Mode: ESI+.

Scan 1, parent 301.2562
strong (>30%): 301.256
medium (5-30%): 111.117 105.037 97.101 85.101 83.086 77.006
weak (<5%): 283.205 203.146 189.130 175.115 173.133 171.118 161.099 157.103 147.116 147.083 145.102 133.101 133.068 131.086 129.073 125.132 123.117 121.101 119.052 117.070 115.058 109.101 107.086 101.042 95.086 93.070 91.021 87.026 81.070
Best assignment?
Likely formula C18H36OS ([M+H]+, ion C18H37OS+). (p = 0.74). RT 11.2 min.
Annotated peaks: 77.006 C2H5OS+ | 81.070 C6H9+ | 83.086 C6H11+ | 85.101 C6H13+ | 87.026 C4H7S+ | 91.021 C3H7OS+ | 93.070 C7H9+ | 95.086 C7H11+ | 97.101 C7H13+ | 101.042 C5H9S+ | 105.037 C4H9OS+ | 107.086 C8H11+ | 109.101 C8H13+ | 111.117 C8H15+ | 115.058 C6H11S+ | 119.052 C5H11OS+ | 121.101 C9H13+ | 123.117 C9H15+ | 125.132 C9H17+ | 129.073 C7H13S+ | 133.068 C6H13OS+ | 147.083 C7H15OS+ | 161.099 C8H17OS+ | 175.115 C9H19OS+ | 203.146 C11H23OS+ (loss of C7H14) | 301.256 C18H37OS+ precursor

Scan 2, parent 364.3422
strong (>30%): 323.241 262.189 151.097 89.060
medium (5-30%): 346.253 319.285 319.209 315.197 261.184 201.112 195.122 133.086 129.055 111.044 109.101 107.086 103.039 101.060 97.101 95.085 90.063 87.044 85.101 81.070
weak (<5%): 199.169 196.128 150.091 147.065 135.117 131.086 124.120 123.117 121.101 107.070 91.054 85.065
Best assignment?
Tentative composition C20H46NO4+. A better scan would help confirm this. RT 11.0 min.

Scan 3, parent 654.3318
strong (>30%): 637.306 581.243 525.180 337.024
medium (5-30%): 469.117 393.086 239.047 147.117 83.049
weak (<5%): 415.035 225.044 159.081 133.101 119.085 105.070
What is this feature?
[M+NH4]+ of C33H50O8P2; best candidate, uncertain: CC(C)(C)c1ccc(OP2(=O)OCC3(CO2)COP(=O)(Oc2ccc(C(C)(C)C)cc2C(C)(C)C)OC3)c(C(C)(C)C)c1. Class: Organic phosphoric acids and derivatives. (p = 0.65). RT 11.1 min.
Annotated peaks: 83.049 C5H7O+ | 133.101 C10H13+ | 147.117 C11H15+ | 239.047 C11H12O4P+ | 337.024 C11H15O8P2+ | 393.086 C15H23O8P2+ | 469.117 C21H27O8P2+ | 525.180 C25H35O8P2+ | 581.243 C29H43O8P2+ (loss of C4H11N) | 637.306 C33H51O8P2+ (loss of NH3)
Possible structures for C33H50O8P2 [M+NH4]+ (probability): CC(C)(C)c1ccc(OP2(=O)OCC3(CO2)COP(=O)(Oc2ccc(C(C)(C)C)cc2C(C)(C)C)OC3)c(C(C)(C)C)c1 0.65 | none of these 0.35

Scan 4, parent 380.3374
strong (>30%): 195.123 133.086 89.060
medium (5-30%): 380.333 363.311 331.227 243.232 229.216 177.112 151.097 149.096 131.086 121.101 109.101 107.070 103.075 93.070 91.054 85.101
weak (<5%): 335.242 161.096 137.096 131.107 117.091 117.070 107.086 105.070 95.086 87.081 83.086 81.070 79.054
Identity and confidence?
Likely 3,6,9,12-Tetraoxatetracosan-1-ol, CCCCCCCCCCCCOCCOCCOCCOCCO or a close isomer (C20H42O5, [M+NH4]+). Class: Organooxygen compounds. (p = 0.79). RT 10.9 min.
Annotated peaks: 79.054 C6H7+ | 85.101 C6H13+ | 91.054 C7H7+ | 93.070 C7H9+ | 103.075 C5H11O2+ | 107.070 C4H11O3+ | 109.101 C8H13+ | 117.070 C9H9+ | 121.101 C9H13+ | 131.086 C10H11+ | 149.096 C10H13O+ | 151.097 C6H15O4+ | 195.123 C8H19O5+ | 363.311 C20H43O5+ (loss of NH3) | 380.333 C20H46NO5+ precursor
Possible structures for C20H42O5 [M+NH4]+ (probability): 3,6,9,12-Tetraoxatetracosan-1-ol, CCCCCCCCCCCCOCCOCCOCCOCCO 0.79 | 2-[2-[2-[2-(3-methylundecoxy)ethoxy]ethoxy]ethoxy]ethanol, CCCCCCCCC(C)CCOCCOCCOCCOCCO 0.06 | none of these 0.15

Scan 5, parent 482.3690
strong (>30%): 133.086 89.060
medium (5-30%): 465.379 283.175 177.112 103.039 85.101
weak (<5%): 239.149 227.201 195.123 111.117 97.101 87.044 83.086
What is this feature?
Likely formula C24H48O8 ([M+NH4]+, ion C24H52NO8+). (p = 0.82). RT 10.9 min.
Annotated peaks: 85.101 C6H13+ | 89.060 C4H9O2+ | 103.039 C4H7O3+ | 111.117 C8H15+ | 133.086 C6H13O3+ | 177.112 C8H17O4+ | 239.149 C10H23O6+ | 283.175 C12H27O7+
Possible structures for C24H48O8 [M+NH4]+ (probability): 3,6,9,12,15,18-Hexaoxatriacontanoic acid, CCCCCCCCCCCCOCCOCCOCCOCCOCCOCC(=O)O 0.24 | none of these 0.76

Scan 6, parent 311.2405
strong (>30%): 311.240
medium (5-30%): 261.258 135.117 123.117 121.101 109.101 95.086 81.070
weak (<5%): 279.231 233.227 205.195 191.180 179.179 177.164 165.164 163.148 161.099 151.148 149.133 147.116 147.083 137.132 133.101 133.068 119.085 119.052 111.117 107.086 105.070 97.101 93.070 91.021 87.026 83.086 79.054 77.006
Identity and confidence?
Small ions: 165.164 C12H21+, 163.148 C12H19+, 151.148 C11H19+, 149.133 C11H17+, 137.132 C10H17+, 135.117 C10H15+, 123.117 C9H15+, 121.101 C9H13+, 111.117 C8H15+, 109.101 C8H13+, 107.086 C8H11+, 105.070 C8H9+, 97.101 C7H13+, 95.086 C7H11+, 93.070 C7H9+, 83.086 C6H11+, 81.070 C6H9+, 79.054 C6H7+. Ranked ion formulas (unconfirmed): C19H35OS+ (score 0.45, explains 100%). RT 11.2 min.

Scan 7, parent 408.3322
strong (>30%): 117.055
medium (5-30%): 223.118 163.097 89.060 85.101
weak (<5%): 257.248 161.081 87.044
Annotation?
Likely methyl 2-[2-[2-(2-dodecoxyethoxy)ethoxy]ethoxy]acetate, CCCCCCCCCCCCOCCOCCOCCOCC(=O)OC or a close isomer (C21H42O6, [M+NH4]+). Class: Carboxylic acids and derivatives. (p = 0.73). RT 11.2 min.
Annotated peaks: 85.101 C6H13+ | 87.044 C4H7O2+ | 117.055 C5H9O3+ | 163.097 C7H15O4+ | 223.118 C9H19O6+
Possible structures for C21H42O6 [M+NH4]+ (probability): methyl 2-[2-[2-(2-dodecoxyethoxy)ethoxy]ethoxy]acetate, CCCCCCCCCCCCOCCOCCOCCOCC(=O)OC 0.73 | none of these 0.27

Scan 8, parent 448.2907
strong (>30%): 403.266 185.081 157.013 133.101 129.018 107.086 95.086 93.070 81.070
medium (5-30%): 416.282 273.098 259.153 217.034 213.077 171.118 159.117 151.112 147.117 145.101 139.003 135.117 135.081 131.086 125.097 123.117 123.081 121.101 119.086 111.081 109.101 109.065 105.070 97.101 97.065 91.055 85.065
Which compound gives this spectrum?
Tentative composition C22H42NO8+. (p = 0.52). RT 10.9 min.
Annotated peaks: 81.070 C6H9+ | 85.065 C5H9O+ | 91.055 C7H7+ | 93.070 C7H9+ | 95.086 C7H11+ | 97.065 C6H9O+ | 97.101 C7H13+ | 105.070 C8H9+ | 107.086 C8H11+ | 109.065 C7H9O+ | 109.101 C8H13+ | 111.081 C7H11O+ | 119.086 C9H11+ | 121.101 C9H13+ | 123.081 C8H11O+ | 123.117 C9H15+ | 125.097 C8H13O+ | 129.018 C5H5O4+ | 131.086 C10H11+ | 133.101 C10H13+ | 135.081 C9H11O+ | 135.117 C10H15+ | 145.101 C11H13+ | 147.117 C11H15+ | 151.112 C10H15O+ | 157.013 C6H5O5+ | 159.117 C12H15+ | 171.118 C13H15+ | 185.081 C9H13O4+ | 213.077 C10H13O5+ | 217.034 C8H9O7+

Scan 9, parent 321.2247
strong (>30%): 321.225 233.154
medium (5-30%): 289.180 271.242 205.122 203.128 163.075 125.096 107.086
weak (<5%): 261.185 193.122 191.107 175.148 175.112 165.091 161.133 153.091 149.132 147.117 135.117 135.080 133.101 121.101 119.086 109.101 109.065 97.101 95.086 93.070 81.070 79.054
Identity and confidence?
Small ions: 135.080 C9H11O+, 125.096 C8H13O+, 109.101 C8H13+, 107.086 C8H11+, 97.101 C7H13+, 95.086 C7H11+, 93.070 C7H9+, 81.070 C6H9+, 79.054 C6H7+. RT 10.9 min.

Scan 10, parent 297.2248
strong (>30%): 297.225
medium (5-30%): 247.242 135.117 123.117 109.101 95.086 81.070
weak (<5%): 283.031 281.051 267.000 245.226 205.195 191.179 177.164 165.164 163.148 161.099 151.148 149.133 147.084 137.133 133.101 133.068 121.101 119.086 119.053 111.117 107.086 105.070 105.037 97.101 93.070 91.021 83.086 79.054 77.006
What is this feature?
Small ions: 165.164 C12H21+, 163.148 C12H19+, 151.148 C11H19+, 149.133 C11H17+, 137.133 C10H17+, 135.117 C10H15+, 123.117 C9H15+, 121.101 C9H13+, 111.117 C8H15+, 109.101 C8H13+, 107.086 C8H11+, 97.101 C7H13+, 95.086 C7H11+, 93.070 C7H9+, 83.086 C6H11+, 81.070 C6H9+, 79.054 C6H7+. Ranked ion formulas (unconfirmed): C18H33OS+ (score 0.40, explains 95%). RT 11.0 min.

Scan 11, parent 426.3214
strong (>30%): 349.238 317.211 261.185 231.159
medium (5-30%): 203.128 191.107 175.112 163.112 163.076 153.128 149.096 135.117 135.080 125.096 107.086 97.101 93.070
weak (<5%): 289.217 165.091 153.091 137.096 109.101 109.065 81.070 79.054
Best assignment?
Tentative composition C24H44NO5+. (p = 0.65). RT 11.1 min.
Annotated peaks: 93.070 C7H9+ | 97.101 C7H13+ | 107.086 C8H11+ | 109.101 C8H13+ | 125.096 C8H13O+ | 135.080 C9H11O+ | 135.117 C10H15+ | 149.096 C10H13O+ | 153.128 C10H17O+ | 163.076 C10H11O2+ | 163.112 C11H15O+ | 165.091 C10H13O2+ | 175.112 C12H15O+ | 191.107 C12H15O2+ | 203.128 C10H19O4+ | 231.159 C12H23O4+ | 349.238 C21H33O4+ (loss of C3H11NO)

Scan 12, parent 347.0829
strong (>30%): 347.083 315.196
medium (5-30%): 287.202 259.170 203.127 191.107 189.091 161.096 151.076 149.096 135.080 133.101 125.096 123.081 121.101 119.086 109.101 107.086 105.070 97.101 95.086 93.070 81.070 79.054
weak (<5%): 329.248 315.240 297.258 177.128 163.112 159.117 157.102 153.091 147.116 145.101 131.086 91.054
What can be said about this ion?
Small ions: 145.101 C11H13+, 135.080 C9H11O+, 133.101 C10H13+, 131.086 C10H11+, 125.096 C8H13O+, 123.081 C8H11O+, 121.101 C9H13+, 119.086 C9H11+, 109.101 C8H13+, 107.086 C8H11+, 105.070 C8H9+, 97.101 C7H13+, 95.086 C7H11+, 93.070 C7H9+, 91.054 C7H7+, 81.070 C6H9+, 79.054 C6H7+. RT 11.0 min.

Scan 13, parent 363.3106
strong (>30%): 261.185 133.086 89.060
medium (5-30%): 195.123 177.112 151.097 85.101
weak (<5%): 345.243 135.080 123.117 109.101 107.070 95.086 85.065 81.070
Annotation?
[M+H]+ of C20H42O5; a weak lead is 3,6,9,12-Tetraoxatetracosan-1-ol, CCCCCCCCCCCCOCCOCCOCCOCCO or something close to it. Class: Organooxygen compounds. (p = 0.69). RT 11.0 min.
Annotated peaks: 85.101 C6H13+ | 95.086 C7H11+ | 107.070 C4H11O3+ | 151.097 C6H15O4+ | 195.123 C8H19O5+
Possible structures for C20H42O5 [M+H]+ (probability): 3,6,9,12-Tetraoxatetracosan-1-ol, CCCCCCCCCCCCOCCOCCOCCOCCO 0.28 | none of these 0.72

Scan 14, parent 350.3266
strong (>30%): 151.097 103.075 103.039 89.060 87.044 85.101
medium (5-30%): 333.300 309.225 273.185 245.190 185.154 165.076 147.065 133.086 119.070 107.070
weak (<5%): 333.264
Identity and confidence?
Likely formula C19H40O4 ([M+NH4]+, ion C19H44NO4+). Class: Organooxygen compounds. (p = 0.77). RT 10.9 min.
Annotated peaks: 85.101 C6H13+ | 87.044 C4H7O2+ | 103.039 C4H7O3+ | 103.075 C5H11O2+ | 107.070 C4H11O3+ | 119.070 C5H11O3+ | 151.097 C6H15O4+ | 185.154 C11H21O2+ | 333.300 C19H41O4+ (loss of NH3)
Possible structures for C19H40O4 [M+NH4]+ (probability): 2-[2-(2-tridecoxyethoxy)ethoxy]ethanol, CCCCCCCCCCCCCOCCOCCOCCO 0.38 | none of these 0.62

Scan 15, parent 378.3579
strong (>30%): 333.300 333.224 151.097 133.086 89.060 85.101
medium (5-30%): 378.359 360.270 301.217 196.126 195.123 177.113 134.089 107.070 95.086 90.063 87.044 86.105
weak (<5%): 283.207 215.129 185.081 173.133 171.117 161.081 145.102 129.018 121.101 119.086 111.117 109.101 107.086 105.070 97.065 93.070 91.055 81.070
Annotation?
[M+NH4]+ of C21H44O4; a weak lead is 2-[2-(2-pentadecoxyethoxy)ethoxy]ethanol, CCCCCCCCCCCCCCCOCCOCCOCCO or something close to it. (p = 0.51). RT 11.0 min.
Annotated peaks: 81.070 C6H9+ | 85.101 C6H13+ | 87.044 C4H7O2+ | 93.070 C7H9+ | 95.086 C7H11+ | 97.065 C6H9O+ | 105.070 C8H9+ | 107.070 C4H11O3+ | 107.086 C8H11+ | 109.101 C8H13+ | 151.097 C6H15O4+ | 333.300 C19H41O4+ (loss of C2H7N) | 378.359 C21H48NO4+ precursor
Possible structures for C21H44O4 [M+NH4]+ (probability): 2-[2-(2-pentadecoxyethoxy)ethoxy]ethanol, CCCCCCCCCCCCCCCOCCOCCOCCO 0.23 | none of these 0.77

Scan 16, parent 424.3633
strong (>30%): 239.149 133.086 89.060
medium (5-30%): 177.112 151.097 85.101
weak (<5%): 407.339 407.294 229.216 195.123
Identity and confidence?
Likely Laureth-5, CCCCCCCCCCCCOCCOCCOCCOCCOCCO or a close isomer (C22H46O6, [M+NH4]+). Class: Organooxygen compounds. (p = 0.80). RT 10.9 min.
Annotated peaks: 85.101 C6H13+ | 151.097 C6H15O4+ | 195.123 C8H19O5+ | 239.149 C10H23O6+
Possible structures for C22H46O6 [M+NH4]+ (probability): Laureth-5, CCCCCCCCCCCCOCCOCCOCCOCCOCCO 0.80 | none of these 0.20

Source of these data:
Source given for the study: environmental samples
Mass spectrometer: Q Exactive
Study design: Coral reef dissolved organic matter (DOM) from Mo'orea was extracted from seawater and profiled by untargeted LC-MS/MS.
Method: Q Exactive LC-MS/MS, PPL extract
Setting: coral reef, Mo'orea
Material: seawater DOM (PPL extract)
Dataset: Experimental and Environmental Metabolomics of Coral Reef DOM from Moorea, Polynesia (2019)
